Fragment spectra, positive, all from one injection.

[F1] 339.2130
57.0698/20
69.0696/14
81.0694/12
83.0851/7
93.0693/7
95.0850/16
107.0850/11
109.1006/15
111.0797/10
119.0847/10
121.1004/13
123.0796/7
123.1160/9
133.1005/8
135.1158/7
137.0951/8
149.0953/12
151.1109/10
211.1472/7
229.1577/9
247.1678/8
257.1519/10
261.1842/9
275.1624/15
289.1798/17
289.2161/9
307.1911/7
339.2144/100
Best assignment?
By mass alone: 137.0951 C9H13O+, 135.1158 C10H15+, 133.1005 C10H13+, 123.1160 C9H15+, 123.0796 C8H11O+, 121.1004 C9H13+, 119.0847 C9H11+, 111.0797 C7H11O+, 109.1006 C8H13+, 107.0850 C8H11+, 95.0850 C7H11+, 93.0693 C7H9+, 83.0851 C6H11+, 81.0694 C6H9+, 69.0696 C5H9+, 57.0698 C4H9+. Retention 9.7 min.

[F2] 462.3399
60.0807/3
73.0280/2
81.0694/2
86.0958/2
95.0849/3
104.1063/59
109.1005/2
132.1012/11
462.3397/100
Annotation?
[M+H]+ of C24H47NO7; a weak lead is LDGCC 14:0, CCCCCCCCCCCCCC(=O)OCC(O)COC(OCC[N+](C)(C)C)C(=O)[O-] or something close to it. Retention 9.7 min.
Fragment ions: 60.0807: C3H10N+; 86.0958: C5H12N+; 95.0849: C7H11+; 104.1063: C5H14NO+; 132.1012: C6H14NO2+; 462.3397: C24H48NO7+ precursor
Chance of each structure for C24H47NO7 [M+H]+: LDGCC 14:0, CCCCCCCCCCCCCC(=O)OCC(O)COC(OCC[N+](C)(C)C)C(=O)[O-]: 0.29; not listed: 0.71

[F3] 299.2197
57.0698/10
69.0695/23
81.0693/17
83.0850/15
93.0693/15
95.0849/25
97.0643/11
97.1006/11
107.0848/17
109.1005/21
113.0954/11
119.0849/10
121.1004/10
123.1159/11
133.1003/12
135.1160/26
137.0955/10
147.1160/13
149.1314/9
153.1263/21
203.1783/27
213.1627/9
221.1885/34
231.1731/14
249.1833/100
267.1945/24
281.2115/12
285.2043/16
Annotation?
Tentatively the lipid FA 16:2;O2 methyl ester (C17H30O4, [M+H]+). Retention 9.8 min.
Fragment ions: 57.0698: C4H9+; 69.0695: C5H9+; 81.0693: C6H9+; 83.0850: C6H11+; 93.0693: C7H9+; 95.0849: C7H11+; 97.0643: C6H9O+; 97.1006: C7H13+; 107.0848: C8H11+ loss of C9H20O4; 109.1005: C8H13+ loss of C9H18O4; 113.0954: C7H13O+ loss of C10H18O3; 119.0849: C9H11+ loss of C8H20O4; 121.1004: C9H13+ loss of C8H18O4; 123.1159: C9H15+ loss of C8H16O4; 133.1003: C10H13+ loss of C7H18O4; 135.1160: C10H15+ loss of C7H16O4; 137.0955: C9H13O+ loss of C8H18O3; 147.1160: C11H15+ loss of C6H16O4; 149.1314: C11H17+ loss of C6H14O4; 153.1263: C10H17O+ loss of C7H14O3; 203.1783: C15H23+ loss of C2H8O4; 213.1627: C16H21+ loss of CH10O4; 221.1885: C15H25O+ loss of C2H6O3; 231.1731: C16H23O+ loss of CH8O3; 249.1833: C16H25O2+ loss of CH6O2; 267.1945: C16H27O3+ loss of CH4O; 285.2043: C16H29O4+ loss of CH2

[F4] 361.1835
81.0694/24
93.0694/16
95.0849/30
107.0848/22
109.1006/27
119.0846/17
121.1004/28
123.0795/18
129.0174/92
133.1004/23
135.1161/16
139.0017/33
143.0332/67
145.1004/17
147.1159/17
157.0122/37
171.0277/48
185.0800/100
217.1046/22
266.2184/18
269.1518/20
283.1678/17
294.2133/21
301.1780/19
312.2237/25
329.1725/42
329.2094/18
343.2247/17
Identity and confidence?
Ion formula probably C17H29O8+. Retention 9.8 min.
Fragment ions: 81.0694: C6H9+; 93.0694: C7H9+; 95.0849: C7H11+; 107.0848: C8H11+; 109.1006: C8H13+; 119.0846: C9H11+; 121.1004: C9H13+; 123.0795: C8H11O+; 129.0174: C5H5O4+; 133.1004: C10H13+; 135.1161: C10H15+; 143.0332: C6H7O4+; 145.1004: C11H13+; 147.1159: C11H15+; 157.0122: C6H5O5+; 171.0277: C7H7O5+ loss of C10H22O3; 185.0800: C9H13O4+ loss of C8H16O4

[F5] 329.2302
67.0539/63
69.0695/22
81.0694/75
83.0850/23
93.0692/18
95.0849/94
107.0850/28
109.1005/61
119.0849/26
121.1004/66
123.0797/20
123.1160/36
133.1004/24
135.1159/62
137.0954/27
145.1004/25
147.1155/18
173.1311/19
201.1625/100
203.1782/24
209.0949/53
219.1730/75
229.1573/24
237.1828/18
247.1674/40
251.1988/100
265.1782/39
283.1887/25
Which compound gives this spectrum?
Ion C18H33O5+, likely [M+H]+ of C18H32O5; structure open. Retention 9.8 min.
Fragment ions: 67.0539: C5H7+; 69.0695: C5H9+; 81.0694: C6H9+; 83.0850: C6H11+; 93.0692: C7H9+; 95.0849: C7H11+; 107.0850: C8H11+; 109.1005: C8H13+; 119.0849: C9H11+; 121.1004: C9H13+; 123.0797: C8H11O+; 123.1160: C9H15+; 133.1004: C10H13+ loss of C8H20O5; 135.1159: C10H15+ loss of C8H18O5; 137.0954: C9H13O+ loss of C9H20O4; 145.1004: C11H13+ loss of C7H20O5; 147.1155: C11H15+ loss of C7H18O5; 173.1311: C13H17+ loss of C5H16O5; 201.1625: C15H21+ loss of C3H12O5; 203.1782: C15H23+ loss of C3H10O5; 219.1730: C15H23O+ loss of C3H10O4; 229.1573: C16H21O+ loss of C2H12O4; 237.1828: C15H25O2+ loss of C3H8O3; 247.1674: C16H23O2+ loss of C2H10O3; 251.1988: C16H27O2+ loss of C2H6O3; 265.1782: C16H25O3+ loss of C2H8O2; 283.1887: C16H27O4+ loss of C2H6O

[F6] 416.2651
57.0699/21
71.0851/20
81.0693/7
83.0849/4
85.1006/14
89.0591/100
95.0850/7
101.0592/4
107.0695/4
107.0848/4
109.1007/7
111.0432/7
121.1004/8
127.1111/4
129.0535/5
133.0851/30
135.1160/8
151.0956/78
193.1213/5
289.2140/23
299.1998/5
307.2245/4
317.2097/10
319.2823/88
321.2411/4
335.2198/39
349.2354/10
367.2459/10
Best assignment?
[M+NH4]+ of C18H38O7S; a weak lead is 2-[2-(2-dodecoxyethoxy)ethoxy]ethyl hydrogen sulfate, CCCCCCCCCCCCOCCOCCOCCOS(=O)(=O)O or something close to it. Retention 9.8 min.
Fragment ions: 57.0699: C4H9+; 71.0851: C5H11+; 81.0693: C6H9+; 83.0849: C6H11+; 85.1006: C6H13+; 89.0591: C4H9O2+; 95.0850: C7H11+; 101.0592: C5H9O2+; 107.0848: C8H11+; 109.1007: C8H13+; 111.0432: C6H7O2+; 121.1004: C9H13+; 127.1111: C8H15O+; 129.0535: C6H9O3+; 133.0851: C6H13O3+; 135.1160: C10H15+; 151.0956: C6H15O4+; 193.1213: C12H17O2+; 319.2823: C18H39O4+ loss of H3NO3S
Chance of each structure for C18H38O7S [M+NH4]+: 2-[2-(2-dodecoxyethoxy)ethoxy]ethyl hydrogen sulfate, CCCCCCCCCCCCOCCOCCOCCOS(=O)(=O)O: 0.35; not listed: 0.65

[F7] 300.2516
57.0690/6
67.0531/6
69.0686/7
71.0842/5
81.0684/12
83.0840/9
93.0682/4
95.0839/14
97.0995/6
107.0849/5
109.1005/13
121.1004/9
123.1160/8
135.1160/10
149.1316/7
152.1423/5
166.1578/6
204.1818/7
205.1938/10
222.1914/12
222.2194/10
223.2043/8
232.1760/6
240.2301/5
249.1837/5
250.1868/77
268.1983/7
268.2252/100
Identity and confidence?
Ion C17H34NO3+, likely [M+H]+ of C17H33NO3; structure open. Retention 9.9 min.
Fragment ions: 57.0690: C4H9+; 67.0531: C5H7+; 69.0686: C5H9+; 71.0842: C5H11+; 81.0684: C6H9+; 107.0849: C8H11+ loss of C9H23NO3; 109.1005: C8H13+ loss of C9H21NO3; 121.1004: C9H13+ loss of C8H21NO3; 123.1160: C9H15+ loss of C8H19NO3; 135.1160: C10H15+ loss of C7H19NO3; 149.1316: C11H17+ loss of C6H17NO3; 152.1423: C10H18N+ loss of C7H16O3; 166.1578: C11H20N+ loss of C6H14O3; 205.1938: C15H25+ loss of C2H9NO3; 222.2194: C15H28N+ loss of C2H6O3; 223.2043: C15H27O+ loss of C2H7NO2; 240.2301: C15H30NO+ loss of C2H4O2; 268.2252: C16H30NO2+ loss of CH4O

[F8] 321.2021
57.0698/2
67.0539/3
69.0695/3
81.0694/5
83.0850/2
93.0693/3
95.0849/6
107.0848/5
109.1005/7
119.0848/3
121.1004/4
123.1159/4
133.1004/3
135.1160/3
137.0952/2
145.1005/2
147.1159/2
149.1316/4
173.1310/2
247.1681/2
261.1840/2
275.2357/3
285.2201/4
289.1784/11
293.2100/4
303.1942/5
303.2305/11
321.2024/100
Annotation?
By mass alone: 149.1316 C11H17+, 137.0952 C9H13O+, 135.1160 C10H15+, 123.1159 C9H15+, 121.1004 C9H13+, 119.0848 C9H11+, 109.1005 C8H13+, 107.0848 C8H11+, 95.0849 C7H11+, 93.0693 C7H9+, 83.0850 C6H11+, 81.0694 C6H9+, 69.0695 C5H9+, 67.0539 C5H7+, 57.0698 C4H9+. Retention 9.9 min.

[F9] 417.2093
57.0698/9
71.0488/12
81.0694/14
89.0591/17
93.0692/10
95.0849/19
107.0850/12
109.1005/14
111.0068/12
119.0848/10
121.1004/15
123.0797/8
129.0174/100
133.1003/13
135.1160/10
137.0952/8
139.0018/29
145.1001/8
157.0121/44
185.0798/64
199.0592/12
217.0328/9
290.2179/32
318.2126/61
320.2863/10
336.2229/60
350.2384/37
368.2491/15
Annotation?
Ion formula probably C20H33O9+. Retention 9.9 min.
Fragment ions: 57.0698: C4H9+; 71.0488: C4H7O+; 81.0694: C6H9+; 89.0591: C4H9O2+; 93.0692: C7H9+; 95.0849: C7H11+; 107.0850: C8H11+; 109.1005: C8H13+; 111.0068: C5H3O3+; 119.0848: C9H11+; 121.1004: C9H13+; 123.0797: C8H11O+; 129.0174: C5H5O4+; 133.1003: C10H13+; 135.1160: C10H15+; 137.0952: C9H13O+; 145.1001: C11H13+; 157.0121: C6H5O5+; 185.0798: C9H13O4+; 199.0592: C9H11O5+; 217.0328: C8H9O7+

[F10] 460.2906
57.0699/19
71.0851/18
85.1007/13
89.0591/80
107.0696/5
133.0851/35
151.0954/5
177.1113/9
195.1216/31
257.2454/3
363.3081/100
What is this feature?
[M+NH4]+ of C20H42O8S; a weak lead is CCCCCCCCCCCCOCCOCCOCCOCCOS(=O)(=O)O or something close to it. Class: Organic sulfuric acids and derivatives. Retention 9.9 min.
Fragment ions: 57.0699: C4H9+; 71.0851: C5H11+; 85.1007: C6H13+; 89.0591: C4H9O2+; 107.0696: C4H11O3+; 133.0851: C6H13O3+; 151.0954: C6H15O4+; 177.1113: C8H17O4+; 195.1216: C8H19O5+; 363.3081: C20H43O5+ loss of H3NO3S
Chance of each structure for C20H42O8S [M+NH4]+: CCCCCCCCCCCCOCCOCCOCCOCCOS(=O)(=O)O: 0.56; not listed: 0.44

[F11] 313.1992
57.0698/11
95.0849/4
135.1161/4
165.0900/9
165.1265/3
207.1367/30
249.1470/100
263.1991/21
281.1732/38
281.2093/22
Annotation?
Ion C17H29O5+, likely [M+H]+ of C17H28O5; structure open. Retention 9.9 min.
Fragment ions: 57.0698: C4H9+; 95.0849: C7H11+; 165.0900: C10H13O2+ loss of C7H16O3; 207.1367: C13H19O2+ loss of C4H10O3; 249.1470: C15H21O3+ loss of C2H8O2; 281.1732: C16H25O4+ loss of CH4O

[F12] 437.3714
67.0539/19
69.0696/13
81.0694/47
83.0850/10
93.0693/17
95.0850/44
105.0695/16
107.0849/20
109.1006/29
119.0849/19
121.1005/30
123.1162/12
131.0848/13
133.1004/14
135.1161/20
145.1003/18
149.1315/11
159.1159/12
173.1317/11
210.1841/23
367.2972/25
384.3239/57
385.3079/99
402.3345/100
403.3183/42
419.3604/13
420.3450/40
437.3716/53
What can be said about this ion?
Composition C26H49N2O3+; not identified further. This scan alone may not settle the call. Retention 10.0 min.
Fragment ions: 67.0539: C5H7+; 69.0696: C5H9+; 81.0694: C6H9+; 83.0850: C6H11+; 93.0693: C7H9+; 95.0850: C7H11+; 105.0695: C8H9+; 107.0849: C8H11+; 109.1006: C8H13+; 119.0849: C9H11+; 121.1005: C9H13+; 123.1162: C9H15+; 131.0848: C10H11+; 133.1004: C10H13+; 135.1161: C10H15+; 145.1003: C11H13+; 149.1315: C11H17+; 159.1159: C12H15+; 173.1317: C13H17+; 210.1841: C13H24NO+; 384.3239: C26H42NO+ loss of 2 H2O + NH3; 402.3345: C26H44NO2+ loss of H2O + NH3; 419.3604: C26H47N2O2+ loss of H2O; 420.3450: C26H46NO3+ loss of NH3; 437.3716: C26H49N2O3+ precursor

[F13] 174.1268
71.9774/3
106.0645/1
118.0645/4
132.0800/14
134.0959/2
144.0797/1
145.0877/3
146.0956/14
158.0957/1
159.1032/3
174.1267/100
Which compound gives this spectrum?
Likely 2,2,4-Trimethyl-1,2-dihydroquinoline, CC1=CC(C)(C)Nc2ccccc21 (C12H15N, [M+H]+). Retention 10.0 min.
Fragment ions: 106.0645: C7H8N+ loss of C5H8; 118.0645: C8H8N+ loss of C4H8; 132.0800: C9H10N+ loss of C3H6; 134.0959: C9H12N+ loss of C3H4; 144.0797: C10H10N+ loss of C2H6; 145.0877: C10H11N+•; 146.0956: C10H12N+ loss of C2H4; 158.0957: C11H12N+ loss of CH4; 159.1032: C11H13N+•; 174.1267: C12H16N+ precursor
Chance of each structure for C12H15N [M+H]+: 2,2,4-Trimethyl-1,2-dihydroquinoline, CC1=CC(C)(C)Nc2ccccc21: 0.84; not listed: 0.16

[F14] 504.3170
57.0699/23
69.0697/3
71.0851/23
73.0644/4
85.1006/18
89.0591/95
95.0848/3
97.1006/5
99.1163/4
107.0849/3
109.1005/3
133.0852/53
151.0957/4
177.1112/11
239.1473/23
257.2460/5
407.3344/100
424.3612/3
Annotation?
[M+NH4]+ of C22H46O9S; probably C12-alkyl-5-ethoxy-sulfate, CCCCCCCCCCCCOCCOCCOCCOCCOCCOS(=O)(=O)O or a near isomer. Retention 10.0 min.
Fragment ions: 57.0699: C4H9+; 71.0851: C5H11+; 85.1006: C6H13+; 89.0591: C4H9O2+; 97.1006: C7H13+; 99.1163: C7H15+; 133.0852: C6H13O3+; 151.0957: C6H15O4+; 177.1112: C8H17O4+; 239.1473: C10H23O6+; 257.2460: C16H33O2+; 407.3344: C22H47O6+ loss of H3NO3S
Chance of each structure for C22H46O9S [M+NH4]+: C12-alkyl-5-ethoxy-sulfate, CCCCCCCCCCCCOCCOCCOCCOCCOCCOS(=O)(=O)O: 0.73; not listed: 0.27

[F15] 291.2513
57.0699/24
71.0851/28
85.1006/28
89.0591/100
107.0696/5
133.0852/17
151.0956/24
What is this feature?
[M+H]+ of C16H34O4; a weak lead is 2-[2-(2-decoxyethoxy)ethoxy]ethanol, CCCCCCCCCCOCCOCCOCCO or something close to it. Class: Organooxygen compounds. Retention 10.0 min.
Fragment ions: 57.0699: C4H9+; 71.0851: C5H11+; 85.1006: C6H13+; 107.0696: C4H11O3+ loss of C12H24O; 151.0956: C6H15O4+ loss of C10H20
Chance of each structure for C16H34O4 [M+H]+: 2-[2-(2-decoxyethoxy)ethoxy]ethanol, CCCCCCCCCCOCCOCCOCCO: 0.54; 2-[2-(2-decan-2-yloxyethoxy)ethoxy]ethanol, CCCCCCCCC(C)OCCOCCOCCO: 0.04; not listed: 0.42

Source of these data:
Source given for the study: environmental samples
Study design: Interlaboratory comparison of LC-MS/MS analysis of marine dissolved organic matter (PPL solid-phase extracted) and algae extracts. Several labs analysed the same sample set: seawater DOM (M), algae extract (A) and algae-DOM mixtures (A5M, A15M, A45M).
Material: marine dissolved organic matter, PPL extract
Method: laboratory 30
Extract: PPL solid-phase extraction
Dataset: DOM LC-MS/MS Interlab Comparison 2020 COMPILED Dataset
Accession: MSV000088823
